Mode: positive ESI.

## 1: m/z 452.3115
280.2986 <999> "C19H38N+"
298.3092 <444> "C19H40NO+"
378.2750 <109> "C19H41NO4P+"
434.3010 <177> "C22H45NO5P+"
452.3162 <147> "precursor"
-> A weak lead: LPE O-17:1, C22H46NO6P, [M+H]+. This scan alone may not settle the call. Confidence 0.58. Observed at 21.9 min.

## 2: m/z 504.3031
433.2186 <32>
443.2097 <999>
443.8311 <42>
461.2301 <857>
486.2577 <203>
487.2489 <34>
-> Tentative composition C23H48NNaO7P+. This scan alone may not settle the call. Some main peaks are unassigned, so the spectrum may be mixed. Observed at 22.0 min.

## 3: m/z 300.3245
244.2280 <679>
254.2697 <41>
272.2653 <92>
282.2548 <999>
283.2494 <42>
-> Composition C19H42NO+; not identified further. This scan alone may not settle the call. Some main peaks are unassigned, so the spectrum may be mixed. Observed at 22.0 min.

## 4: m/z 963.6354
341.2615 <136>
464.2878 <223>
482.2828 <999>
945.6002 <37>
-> Tentative composition C46H97N2O14P2+. This scan alone may not settle the call. Observed at 22.0 min.

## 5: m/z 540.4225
104.0702 <78> "C4H10NO2+"
109.1007 <60> "C8H13+"
115.0749 <81> "C6H11O2+"
137.0954 <43> "C9H13O+"
139.0747 <59> "C8H11O2+"
149.1319 <55> "C11H17+"
151.1474 <85> "C11H19+"
155.1059 <141> "C9H15O2+"
167.1060 <178> "C10H15O2+"
167.1424 <56> "C11H19O+"
169.0488 <109> "C8H9O4+"
177.1267 <55> "C12H17O+"
195.1372 <724> "C12H19O2+"
225.1110 <567> "C12H17O4+"
256.2623 <105> "C16H34NO+"
270.2778 <126> "C17H36NO+"
281.1734 <999> "C16H25O4+"
304.2836 <93> "C17H38NO3+"
358.2204 <123> "C18H32NO6+"
492.4025 <91> "C30H54NO4+"
540.4235 <559> "precursor"
-> Tentative composition C31H58NO6+. Confidence 0.88. Observed at 22.1 min.

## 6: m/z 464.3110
95.0854 <33>
109.1010 <33>
123.1164 <38>
133.0640 <47> "C9H9O+"
155.0096 <549> "C3H8O5P+"
171.1367 <65> "C10H19O2+"
177.0901 <889> "C11H13O2+"
184.0725 <50> "C5H15NO4P+"
205.1193 <34>
246.1608 <61>
267.2649 <36>
270.2774 <48> "C17H36NO+"
292.2986 <999> "C20H38N+"
310.3091 <820> "C20H40NO+"
314.3011 <38>
390.2724 <99>
421.2669 <51>
427.3160 <509>
428.3190 <393>
436.3239 <49>
446.3017 <210> "C23H45NO5P+"
446.3650 <31>
-> Ion C23H47NO6P+, likely [M+H]+ of C23H46NO6P; structure open. Confidence 0.74. Observed at 22.1 min.

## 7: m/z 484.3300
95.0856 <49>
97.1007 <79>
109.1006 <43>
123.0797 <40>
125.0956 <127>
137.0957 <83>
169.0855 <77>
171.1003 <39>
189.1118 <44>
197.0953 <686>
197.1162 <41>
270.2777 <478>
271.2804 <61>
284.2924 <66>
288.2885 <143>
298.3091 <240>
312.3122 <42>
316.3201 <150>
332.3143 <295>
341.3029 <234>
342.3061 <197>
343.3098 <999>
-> Small ions: 137.0957 C9H13O+, 125.0956 C8H13O+, 97.1007 C7H13+. Formula: undetermined. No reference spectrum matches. Observed at 22.2 min.

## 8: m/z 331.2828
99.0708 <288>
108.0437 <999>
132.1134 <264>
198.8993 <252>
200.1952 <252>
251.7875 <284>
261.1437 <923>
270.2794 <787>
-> Tentative composition C19H39O4+. This scan alone may not settle the call. Observed at 22.2 min.

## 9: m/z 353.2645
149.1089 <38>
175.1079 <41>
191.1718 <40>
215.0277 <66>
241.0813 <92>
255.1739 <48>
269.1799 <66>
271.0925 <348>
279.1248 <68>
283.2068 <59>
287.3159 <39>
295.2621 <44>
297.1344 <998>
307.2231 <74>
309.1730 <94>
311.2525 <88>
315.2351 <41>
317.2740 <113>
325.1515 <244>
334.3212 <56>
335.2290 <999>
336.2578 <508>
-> Composition C19H38NaO4+; not identified further. Another ion of the same compound would help confirm this. Some main peaks are unassigned, so the spectrum may be mixed. Observed at 22.2 min.

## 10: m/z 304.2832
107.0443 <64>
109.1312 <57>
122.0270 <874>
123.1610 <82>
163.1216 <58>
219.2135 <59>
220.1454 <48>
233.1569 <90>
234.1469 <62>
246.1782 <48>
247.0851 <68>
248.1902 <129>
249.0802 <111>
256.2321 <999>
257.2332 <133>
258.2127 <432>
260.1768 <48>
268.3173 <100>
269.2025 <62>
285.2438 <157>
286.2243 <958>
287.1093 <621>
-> Composition C17H38NO3+; not identified further. This scan alone may not settle the call. Some main peaks are unassigned, so the spectrum may be mixed. Observed at 22.3 min.

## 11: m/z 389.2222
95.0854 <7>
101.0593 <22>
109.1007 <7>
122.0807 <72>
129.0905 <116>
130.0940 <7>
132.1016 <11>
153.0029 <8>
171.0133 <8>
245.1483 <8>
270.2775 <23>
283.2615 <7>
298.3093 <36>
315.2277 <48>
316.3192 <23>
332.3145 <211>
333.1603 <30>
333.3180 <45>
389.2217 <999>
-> Mass differences fit C4H8 to 333.1603. Small ions: 132.1016 C6H14NO2+, 129.0905 C7H13O2+, 122.0807 C4H12NO3+, 101.0593 C5H9O2+. Formula: undetermined. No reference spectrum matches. Observed at 22.4 min.

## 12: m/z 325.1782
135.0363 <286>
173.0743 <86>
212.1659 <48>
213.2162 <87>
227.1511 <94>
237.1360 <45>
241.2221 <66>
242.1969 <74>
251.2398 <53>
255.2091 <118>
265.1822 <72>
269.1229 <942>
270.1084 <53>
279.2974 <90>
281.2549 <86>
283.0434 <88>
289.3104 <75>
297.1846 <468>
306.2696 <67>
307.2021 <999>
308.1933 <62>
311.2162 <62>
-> Tentative composition C21H25O3+. This scan alone may not settle the call. Some main peaks are unassigned, so the spectrum may be mixed. Observed at 22.6 min.

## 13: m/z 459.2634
291.0771 <414> "C15H16O4P+"
347.1393 <992> "C19H24O4P+"
403.2016 <999> "C23H32O4P+"
-> Tentative composition C27H40O4P+. Confidence 0.54. Observed at 22.6 min.

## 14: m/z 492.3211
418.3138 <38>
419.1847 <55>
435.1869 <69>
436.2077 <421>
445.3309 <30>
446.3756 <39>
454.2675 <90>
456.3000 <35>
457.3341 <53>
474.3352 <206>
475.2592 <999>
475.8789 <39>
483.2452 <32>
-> Composition C28H47NO4P+; not identified further. Another ion of the same compound would help confirm this. Some main peaks are unassigned, so the spectrum may be mixed. Observed at 22.6 min.

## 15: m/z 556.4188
115.0751 <158> "C6H11O2+"
155.1062 <50> "C9H15O2+"
169.0854 <51> "C9H13O3+"
181.0855 <78> "C10H13O3+"
183.1007 <44> "C10H15O3+"
197.0801 <114> "C10H13O4+"
213.1114 <53> "C11H17O4+"
241.1062 <153> "C12H17O5+"
256.2628 <52> "C16H34NO+"
270.2783 <90> "C17H36NO+"
297.1688 <999> "C16H25O5+"
304.2839 <67> "C17H38NO3+"
556.4183 <504> "precursor"
-> Tentative composition C31H58NO7+. Confidence 0.64. Observed at 22.6 min.

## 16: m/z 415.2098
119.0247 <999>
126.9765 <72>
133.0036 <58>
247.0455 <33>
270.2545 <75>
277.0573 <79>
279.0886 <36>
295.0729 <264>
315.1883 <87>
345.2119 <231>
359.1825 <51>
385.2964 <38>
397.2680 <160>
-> Tentative composition C24H31O6+. This scan alone may not settle the call. Some main peaks are unassigned, so the spectrum may be mixed. Observed at 22.7 min.

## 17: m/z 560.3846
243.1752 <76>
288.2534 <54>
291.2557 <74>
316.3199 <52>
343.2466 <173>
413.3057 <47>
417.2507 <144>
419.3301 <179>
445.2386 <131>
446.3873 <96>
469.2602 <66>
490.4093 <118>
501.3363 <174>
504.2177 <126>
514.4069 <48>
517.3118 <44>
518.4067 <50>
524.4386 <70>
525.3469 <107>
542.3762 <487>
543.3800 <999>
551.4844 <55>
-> Mass differences fit H2O to 542.3762, H2O + NH3 to 525.3469. Formula: undetermined. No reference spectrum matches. Observed at 22.7 min.

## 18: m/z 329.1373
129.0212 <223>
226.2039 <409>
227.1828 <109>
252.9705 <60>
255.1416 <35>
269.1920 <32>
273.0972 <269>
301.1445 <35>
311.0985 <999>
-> Tentative composition C19H21O5+. This scan alone may not settle the call. Some main peaks are unassigned, so the spectrum may be mixed. Observed at 22.7 min.

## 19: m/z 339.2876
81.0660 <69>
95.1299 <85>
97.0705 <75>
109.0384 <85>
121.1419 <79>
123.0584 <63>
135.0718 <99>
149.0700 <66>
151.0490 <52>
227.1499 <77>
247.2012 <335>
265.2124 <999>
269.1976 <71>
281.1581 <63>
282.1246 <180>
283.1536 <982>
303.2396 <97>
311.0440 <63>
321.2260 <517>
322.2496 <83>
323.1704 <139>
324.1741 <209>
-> Tentative composition C21H39O3+. This scan alone may not settle the call. Some main peaks are unassigned, so the spectrum may be mixed. Observed at 22.8 min.

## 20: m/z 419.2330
95.0852 <65> "C7H11+"
109.1007 <51> "C8H13+"
121.1009 <37>
123.1163 <41> "C9H15+"
129.0901 <72>
130.0937 <57>
135.0798 <361> "C9H11O+"
183.0293 <40>
184.0700 <38>
251.0459 <218> "C12H12O4P+"
307.1080 <631> "C16H20O4P+"
313.2156 <40>
318.2372 <47>
345.1647 <48>
345.2389 <133>
348.2452 <51>
349.1913 <52> "C20H30O3P+"
363.1700 <999> "C20H28O4P+"
383.2917 <112>
391.2288 <47>
401.2655 <55>
401.3453 <38>
-> Ion C24H36O4P+, likely [M+H]+ of C24H35O4P; structure open. Confidence 0.86. Observed at 22.9 min.

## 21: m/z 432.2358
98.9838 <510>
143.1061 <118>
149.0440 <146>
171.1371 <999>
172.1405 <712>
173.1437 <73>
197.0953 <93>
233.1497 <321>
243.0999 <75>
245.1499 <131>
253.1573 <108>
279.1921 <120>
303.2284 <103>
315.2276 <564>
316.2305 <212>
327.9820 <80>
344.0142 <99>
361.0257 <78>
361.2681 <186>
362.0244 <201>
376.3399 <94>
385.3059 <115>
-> Small ions: 149.0440 C5H9O5+, 143.1061 C8H15O2+. Formula: undetermined. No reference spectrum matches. Observed at 23.0 min.

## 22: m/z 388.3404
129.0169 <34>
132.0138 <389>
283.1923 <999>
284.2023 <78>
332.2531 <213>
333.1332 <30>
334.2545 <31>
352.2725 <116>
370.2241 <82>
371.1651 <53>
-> Composition C22H46NO4+; not identified further. This scan alone may not settle the call. Some main peaks are unassigned, so the spectrum may be mixed. Observed at 23.1 min.

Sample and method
Sample origin: Homo sapiens
MS platform: LTQ Orbitrap Velos
Study design: Lipidomics of human 2B4 cells mock-infected or infected with icSARS-CoV or the icSARS-CoV delta ORF6 mutant at MOI 5. Cells were harvested over a time course from 0 to 72 h post-infection, with replicates per group.
Preparation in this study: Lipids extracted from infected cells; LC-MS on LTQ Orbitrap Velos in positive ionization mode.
Time: 0 h post-infection
Dose: MOI 5
Material: cells
Method: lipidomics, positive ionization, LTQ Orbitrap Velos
Strain: 2B4
Treatment: icSARS-CoV infection
Dataset: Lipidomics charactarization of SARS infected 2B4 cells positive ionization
